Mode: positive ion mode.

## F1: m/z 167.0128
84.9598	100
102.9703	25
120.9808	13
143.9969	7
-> Reads as inorganic or metal-containing ion. RT 3.8 min.

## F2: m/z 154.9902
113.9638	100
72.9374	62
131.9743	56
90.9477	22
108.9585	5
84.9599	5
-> Reads as inorganic or metal-containing ion. RT 3.9 min.

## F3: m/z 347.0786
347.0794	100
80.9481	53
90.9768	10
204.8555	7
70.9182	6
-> Composition C13H16N4NaO4S+; not identified further. This ion alone may not settle the call. RT 4.0 min.

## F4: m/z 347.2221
347.2219	100	C21H31O4+ (precursor)
163.1117	18	C11H15O+ (loss of C10H16O3)
121.0649	18	C8H9O+
80.9481	17
329.2133	5
303.1955	5	C19H27O3+ (loss of C2H4O)
293.8444	4
81.0702	4	C6H9+
97.0650	4	C6H9O+
210.8863	3
-> Likely formula C21H30O4 ([M+H]+, ion C21H31O4+). RT 3.9 min.
Possible structures for C21H30O4 [M+H]+ (probability): 21-Deoxycortisol, CC(=O)C1(O)CCC2C3CCC4=CC(=O)CCC4(C)C3C(O)CC21C 30% | Corticosterone, CC12CCC(=O)C=C1CCC1C2C(O)CC2(C)C(C(=O)CO)CCC12 18% | CC(=O)C1C(O)CC2C3CCC4=CC(=O)CCC4(C)C3C(O)CC21C 10% | something else 42%

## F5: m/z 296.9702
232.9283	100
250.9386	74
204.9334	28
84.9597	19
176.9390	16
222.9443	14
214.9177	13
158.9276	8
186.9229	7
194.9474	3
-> Reads as inorganic or metal-containing ion. RT 3.8 min.

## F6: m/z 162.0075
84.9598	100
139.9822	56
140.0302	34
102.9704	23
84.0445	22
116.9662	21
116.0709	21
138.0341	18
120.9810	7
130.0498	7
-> Reads as inorganic or metal-containing ion. RT 4.0 min.

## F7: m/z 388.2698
111.0441	100	C6H7O2+
317.2106	86	C20H29O3+ (loss of H9NO3)
101.0597	74	C5H9O2+
129.0546	55	C6H9O3+
353.2323	54	C20H33O5+ (loss of H2O + NH3)
181.0860	44	C10H13O3+
335.2216	41	C20H31O4+ (loss of 2 H2O + NH3)
189.1640	40	C14H21+ (loss of C6H17NO6)
147.0652	26	C6H11O4+
55.0548	22	C4H7+
-> [M+NH4]+ of C20H34O6; best candidate, uncertain: 6-keto-PGF1a, CCCCCC(O)C=CC1C(O)CC(O)C1CC(=O)CCCCC(=O)O. Likely class: Fatty Acyls. RT 3.9 min.
Possible structures for C20H34O6 [M+NH4]+ (probability): 6-keto-PGF1a, CCCCCC(O)C=CC1C(O)CC(O)C1CC(=O)CCCCC(=O)O 60% | CCCCCC(O)C=CC1C(O)CC2OC(C(O)CCCC(=O)O)CC21 5% | CCCCCC=CCC(O)C=CC(O)C1CC(O)C(CCCC(=O)O)O1 4% | something else 31%

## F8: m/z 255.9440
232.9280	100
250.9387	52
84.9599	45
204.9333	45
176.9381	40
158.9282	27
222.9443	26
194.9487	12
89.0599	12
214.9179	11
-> Reads as inorganic or metal-containing ion. RT 3.9 min.

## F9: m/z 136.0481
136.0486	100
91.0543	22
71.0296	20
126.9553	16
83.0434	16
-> Composition C4H7N3NaO+; not identified further. This ion alone may not settle the call. RT 3.9 min.

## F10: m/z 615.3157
202.0838	100	C10H13NNaO2+
615.3175	71	C33H44N4NaO6+ (precursor)
490.2309	35	C26H33N3NaO5+ (loss of C7H11NO)
190.0839	33	C9H13NNaO2+
313.1523	33	C16H22N2NaO3+
366.1538	32	C16H22N4O6+•
148.0735	31	C7H11NNaO+
325.1519	11
146.0583	11	C7H9NNaO+
315.1667	10	C13H23N4O5+
-> [M+Na]+ of C33H44N4O6; best candidate, uncertain: Urobilinogen, CCC1=C(C)C(Cc2[nH]c(Cc3[nH]c(CC4NC(=O)C(C)=C4CC)c(C)c3CCC(=O)O)c(CCC(=O)O)c2C)NC1=O. RT 3.8 min.
Possible structures for C33H44N4O6 [M+Na]+ (probability): Urobilinogen, CCC1=C(C)C(Cc2[nH]c(Cc3[nH]c(CC4NC(=O)C(C)=C4CC)c(C)c3CCC(=O)O)c(CCC(=O)O)c2C)NC1=O 68% | CCC1=C(C)C(Cc2[nH]c(Cc3[nH]c(CC4NC(=O)C(CC)=C4C)c(C)c3CCC(=O)O)c(CCC(=O)O)c2C)NC1=O 8% | something else 24%

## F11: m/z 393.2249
393.2252	100	C20H34NaO6+ (precursor)
375.2147	28	C20H32NaO5+ (loss of H2O)
376.2175	3
357.2046	1
-> [M+Na]+ of C20H34O6; best candidate, uncertain: 6-keto-PGF1a, CCCCCC(O)C=CC1C(O)CC(O)C1CC(=O)CCCCC(=O)O. Likely class: Fatty Acyls. RT 3.9 min.
Possible structures for C20H34O6 [M+Na]+ (probability): 6-keto-PGF1a, CCCCCC(O)C=CC1C(O)CC(O)C1CC(=O)CCCCC(=O)O 65% | TXB2, CCCCCC(O)C=CC1OC(O)CC(O)C1CC=CCCCC(=O)O 12% | 19R-Hydroxy-PGE1, CC(O)CCCC(O)C=CC1C(O)CC(=O)C1CCCCCCC(=O)O 6% | something else 17%

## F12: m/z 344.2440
344.2434	100	C18H34NO5+ (precursor)
123.1170	61	C9H15+
81.0700	40	C6H9+
141.1274	29	C9H17O+
89.0597	16
67.0546	16	C5H7+
60.0812	15	C3H10N+
85.0285	8	C4H5O2+
133.0855	6
285.1683	6
-> Likely formula C18H33NO5 ([M+H]+, ion C18H34NO5+). RT 4.0 min.

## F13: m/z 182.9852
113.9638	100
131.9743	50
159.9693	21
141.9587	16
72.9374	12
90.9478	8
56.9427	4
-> Reads as inorganic or metal-containing ion. RT 4.0 min.

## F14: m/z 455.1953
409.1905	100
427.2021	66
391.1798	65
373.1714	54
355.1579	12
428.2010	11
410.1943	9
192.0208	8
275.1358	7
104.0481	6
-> Tentative formulas, best first: C28H27N2O4+ (score 0.25, explains 74%). Neutral losses: CH2O2 to 409.1905, CH2O2 + H2O to 391.1798. RT 3.9 min.

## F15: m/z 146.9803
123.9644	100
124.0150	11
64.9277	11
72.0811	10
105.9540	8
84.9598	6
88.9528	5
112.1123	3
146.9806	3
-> Reads as inorganic or metal-containing ion. A better scan would help confirm this. RT 3.9 min.
